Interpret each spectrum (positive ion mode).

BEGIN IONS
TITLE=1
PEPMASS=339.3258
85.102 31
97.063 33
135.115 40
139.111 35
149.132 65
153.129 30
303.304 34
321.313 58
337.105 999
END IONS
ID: Tentative composition C22H43O2+. Some main peaks are unassigned, so the spectrum may be mixed. Observed at 7.5 min.

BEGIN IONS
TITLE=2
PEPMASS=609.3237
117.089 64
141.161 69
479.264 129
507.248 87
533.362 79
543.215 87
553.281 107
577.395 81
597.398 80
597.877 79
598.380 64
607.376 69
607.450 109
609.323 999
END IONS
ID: Tentative composition C30H50NaO11+. Observed at 7.7 min.

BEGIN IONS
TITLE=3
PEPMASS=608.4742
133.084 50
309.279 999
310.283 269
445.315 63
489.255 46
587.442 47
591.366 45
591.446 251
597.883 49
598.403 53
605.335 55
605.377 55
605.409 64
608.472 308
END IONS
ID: C32H66NO9+; most likely C32H62O9 as [M+NH4]+. No structure assigned. This scan alone may not settle the call. Observed at 7.6 min.
Annotated peaks: 608.472 C32H66NO9+ precursor; 591.446 C32H63O9+ (NH3 lost); 309.279 C20H37O2+
Structure candidates for C32H62O9 [M+NH4]+, most likely first: CCCCCCCCC=CCCCCCCCC(=O)OCCOCCOCCOCCOCCOCCOCCO (in silico) 0.15; something else 0.85

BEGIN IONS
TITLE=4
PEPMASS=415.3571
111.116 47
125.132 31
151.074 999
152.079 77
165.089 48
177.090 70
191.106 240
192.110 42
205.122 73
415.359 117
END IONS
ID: Tentative composition C28H47O2+. Observed at 7.8 min.
Annotated peaks: 415.359 C28H47O2+ precursor; 205.122 C13H17O2+; 191.106 C12H15O2+; 177.090 C11H13O2+; 165.089 C10H13O2+; 151.074 C9H11O2+; 111.116 C8H15+
Structure candidates for C28H46O2 [M+H]+, most likely first: CC(C)=CCCC(C)CCCC(C)CCCC1(C)CCc2cc(O)c(C)c(C)c2O1 0.28; CC(C)=CCCC(C)CCCC(C)CCCC1(C)CCc2c(C)c(O)cc(C)c2O1 0.13; something else 0.59

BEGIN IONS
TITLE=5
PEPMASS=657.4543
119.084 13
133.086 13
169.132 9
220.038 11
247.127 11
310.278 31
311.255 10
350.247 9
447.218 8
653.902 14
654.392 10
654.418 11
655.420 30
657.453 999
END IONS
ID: Composition C34H66NaO10+; not identified further. Another ion of the same compound would help confirm this. Observed at 7.6 min.

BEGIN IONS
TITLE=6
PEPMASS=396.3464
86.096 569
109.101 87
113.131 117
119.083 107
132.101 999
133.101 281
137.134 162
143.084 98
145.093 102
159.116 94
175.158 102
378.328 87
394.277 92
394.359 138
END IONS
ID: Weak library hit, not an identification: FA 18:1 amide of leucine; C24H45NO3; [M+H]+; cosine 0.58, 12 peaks. Formula candidates: C24H46NO3+, score 0.90. If right, neutral C24H45NO3, [M+H]+. If C24H46NO3+: assigned ions: 159.116 C12H15+, 143.084 C11H11+, 132.101 C6H14NO2+, 113.131 C8H17+, 109.101 C8H13+, 86.096 C5H12N+. Observed at 7.7 min.

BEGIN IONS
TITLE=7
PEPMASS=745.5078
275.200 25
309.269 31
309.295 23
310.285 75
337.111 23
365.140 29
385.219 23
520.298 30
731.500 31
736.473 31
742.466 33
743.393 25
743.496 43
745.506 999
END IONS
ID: Tentative composition C38H74NaO12+. This scan alone may not settle the call. Observed at 7.6 min.

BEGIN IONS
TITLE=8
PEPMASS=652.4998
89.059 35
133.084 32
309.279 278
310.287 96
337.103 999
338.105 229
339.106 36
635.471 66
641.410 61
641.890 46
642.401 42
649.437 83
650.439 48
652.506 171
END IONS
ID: Composition C34H70NO10+; not identified further. Observed at 7.6 min.

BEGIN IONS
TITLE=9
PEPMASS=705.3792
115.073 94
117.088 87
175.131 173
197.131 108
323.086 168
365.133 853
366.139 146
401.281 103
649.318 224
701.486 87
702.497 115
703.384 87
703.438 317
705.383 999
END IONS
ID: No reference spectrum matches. No confident formula. Observed at 7.7 min.

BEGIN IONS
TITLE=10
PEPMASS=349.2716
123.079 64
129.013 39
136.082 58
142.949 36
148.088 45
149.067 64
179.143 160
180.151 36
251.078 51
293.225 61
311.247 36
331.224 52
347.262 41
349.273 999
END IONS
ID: Tentative composition C22H37O3+. This scan alone may not settle the call. Observed at 7.7 min.

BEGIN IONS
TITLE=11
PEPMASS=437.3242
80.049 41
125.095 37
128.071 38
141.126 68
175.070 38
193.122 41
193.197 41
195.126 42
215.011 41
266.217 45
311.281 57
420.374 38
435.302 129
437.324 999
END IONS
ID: Tentative composition C26H45O5+. This scan alone may not settle the call. Observed at 7.7 min.

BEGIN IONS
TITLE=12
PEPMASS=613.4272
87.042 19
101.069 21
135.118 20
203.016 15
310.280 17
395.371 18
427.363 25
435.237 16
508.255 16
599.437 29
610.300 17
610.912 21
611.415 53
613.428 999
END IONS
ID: Composition C32H62NaO9+; not identified further. Another ion of the same compound would help confirm this. Observed at 7.6 min.

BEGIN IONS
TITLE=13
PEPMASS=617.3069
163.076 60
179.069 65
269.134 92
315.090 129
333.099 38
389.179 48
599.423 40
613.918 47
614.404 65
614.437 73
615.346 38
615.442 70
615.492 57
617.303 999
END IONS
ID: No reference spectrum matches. No confident formula. Observed at 7.5 min.

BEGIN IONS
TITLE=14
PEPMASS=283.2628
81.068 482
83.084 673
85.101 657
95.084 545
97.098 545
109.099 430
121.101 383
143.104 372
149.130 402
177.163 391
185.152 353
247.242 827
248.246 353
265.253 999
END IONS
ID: Composition C18H35O2+; not identified further. This scan alone may not settle the call. Some main peaks are unassigned, so the spectrum may be mixed. Observed at 7.6 min.

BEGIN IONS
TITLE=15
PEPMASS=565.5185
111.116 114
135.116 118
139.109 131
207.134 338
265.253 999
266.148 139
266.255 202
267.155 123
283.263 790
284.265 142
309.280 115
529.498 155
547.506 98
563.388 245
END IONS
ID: Composition C36H69O4+; not identified further. This scan alone may not settle the call. Observed at 7.7 min.

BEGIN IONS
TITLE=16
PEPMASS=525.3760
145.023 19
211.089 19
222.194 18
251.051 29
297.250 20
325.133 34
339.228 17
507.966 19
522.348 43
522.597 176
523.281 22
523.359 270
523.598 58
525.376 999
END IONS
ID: Tentative composition C28H54NaO7+. This scan alone may not settle the call. Observed at 7.7 min.

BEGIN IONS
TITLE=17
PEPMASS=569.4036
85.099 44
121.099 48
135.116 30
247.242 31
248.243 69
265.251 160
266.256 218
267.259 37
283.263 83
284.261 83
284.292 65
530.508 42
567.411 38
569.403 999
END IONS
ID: Tentative composition C32H57O8+. Observed at 7.7 min.

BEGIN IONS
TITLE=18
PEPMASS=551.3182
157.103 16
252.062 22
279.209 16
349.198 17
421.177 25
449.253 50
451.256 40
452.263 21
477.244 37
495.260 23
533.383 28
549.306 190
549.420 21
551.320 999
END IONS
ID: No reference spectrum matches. No confident formula. Observed at 7.5 min.

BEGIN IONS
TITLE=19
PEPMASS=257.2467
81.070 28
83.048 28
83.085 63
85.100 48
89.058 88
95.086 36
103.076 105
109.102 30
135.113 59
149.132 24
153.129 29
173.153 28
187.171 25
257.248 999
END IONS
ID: Composition C16H33O2+; not identified further. Observed at 7.5 min.

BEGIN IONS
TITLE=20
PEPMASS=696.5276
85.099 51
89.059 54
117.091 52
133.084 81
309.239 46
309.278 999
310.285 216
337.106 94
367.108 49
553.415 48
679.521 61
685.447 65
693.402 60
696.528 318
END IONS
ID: Tentative composition C36H74NO11+. This scan alone may not settle the call. Observed at 7.6 min.
Annotated peaks: 696.528 C36H74NO11+ precursor; 309.278 C20H37O2+; 309.239 C19H33O3+; 89.059 C4H9O2+

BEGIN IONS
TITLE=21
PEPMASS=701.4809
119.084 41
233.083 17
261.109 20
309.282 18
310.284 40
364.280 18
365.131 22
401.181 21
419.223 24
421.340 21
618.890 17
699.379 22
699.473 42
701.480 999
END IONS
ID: Tentative composition C36H70NaO11+. This scan alone may not settle the call. Observed at 7.6 min.

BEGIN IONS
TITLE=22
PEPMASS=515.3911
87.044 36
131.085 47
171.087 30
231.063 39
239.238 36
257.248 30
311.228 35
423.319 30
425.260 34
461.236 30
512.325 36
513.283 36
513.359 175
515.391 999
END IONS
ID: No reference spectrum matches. No confident formula. By mass alone: 131.085 C10H11+, 87.044 C4H7O2+. Observed at 7.6 min.

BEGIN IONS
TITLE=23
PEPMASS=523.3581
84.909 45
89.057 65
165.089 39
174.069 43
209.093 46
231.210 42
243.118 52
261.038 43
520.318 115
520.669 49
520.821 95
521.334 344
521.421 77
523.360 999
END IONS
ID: Tentative composition C28H52NaO7+. This scan alone may not settle the call. Observed at 7.7 min.

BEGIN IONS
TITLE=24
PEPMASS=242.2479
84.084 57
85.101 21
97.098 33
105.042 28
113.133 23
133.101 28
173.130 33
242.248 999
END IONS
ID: Tentative composition C15H32NO+. Observed at 7.5 min.

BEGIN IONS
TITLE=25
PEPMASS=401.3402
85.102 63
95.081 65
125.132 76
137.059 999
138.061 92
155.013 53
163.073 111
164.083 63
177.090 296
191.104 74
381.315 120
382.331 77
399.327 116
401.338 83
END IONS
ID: C27H45O2+; most likely C27H44O2 as [M+H]+. No structure assigned. Observed at 7.5 min.
Annotated peaks: 401.338 C27H45O2+ precursor; 177.090 C11H13O2+; 137.059 C8H9O2+; 125.132 C9H17+
Structure candidates for C27H44O2 [M+H]+, most likely first: 2,8-dimethyl-2-(4,8,12-trimethyltridecyl)chromen-6-ol, Cc1cc(O)cc2c1OC(C)(CCCC(C)CCCC(C)CCCC(C)C)C=C2 0.15; CC(=CCCC(C)CCCC1(C)CCc2cc(O)cc(C)c2O1)CCCC(C)C 0.04; CC(=CCCC1(C)CCc2cc(O)cc(C)c2O1)CCCC(C)CCCC(C)C 0.04; something else 0.77

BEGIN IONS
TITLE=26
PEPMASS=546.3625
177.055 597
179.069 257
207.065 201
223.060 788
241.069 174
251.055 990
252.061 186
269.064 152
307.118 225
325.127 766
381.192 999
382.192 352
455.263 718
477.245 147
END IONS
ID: Tentative composition C28H52NO9+. Another ion of the same compound would help confirm this. Some main peaks are unassigned, so the spectrum may be mixed. Observed at 7.5 min.

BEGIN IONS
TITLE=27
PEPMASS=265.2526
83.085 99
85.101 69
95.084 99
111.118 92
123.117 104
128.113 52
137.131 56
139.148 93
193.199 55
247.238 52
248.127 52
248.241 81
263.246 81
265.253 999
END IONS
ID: Composition C18H33O+; not identified further. Observed at 7.7 min.

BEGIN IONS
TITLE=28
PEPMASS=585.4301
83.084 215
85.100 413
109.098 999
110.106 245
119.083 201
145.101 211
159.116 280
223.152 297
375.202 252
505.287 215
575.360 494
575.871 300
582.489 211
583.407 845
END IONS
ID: Composition C40H57O3+; not identified further. This scan alone may not settle the call. Some main peaks are unassigned, so the spectrum may be mixed. Observed at 7.7 min.

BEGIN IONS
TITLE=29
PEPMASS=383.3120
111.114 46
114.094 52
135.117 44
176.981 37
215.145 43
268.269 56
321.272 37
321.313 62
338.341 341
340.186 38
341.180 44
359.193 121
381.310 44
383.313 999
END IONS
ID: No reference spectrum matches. No confident formula. By mass alone: 135.117 C10H15+. Observed at 7.6 min.

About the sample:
Sample origin: Homo sapiens
MS platform: maXis
Material: feces
Dataset: Danone fermentation study
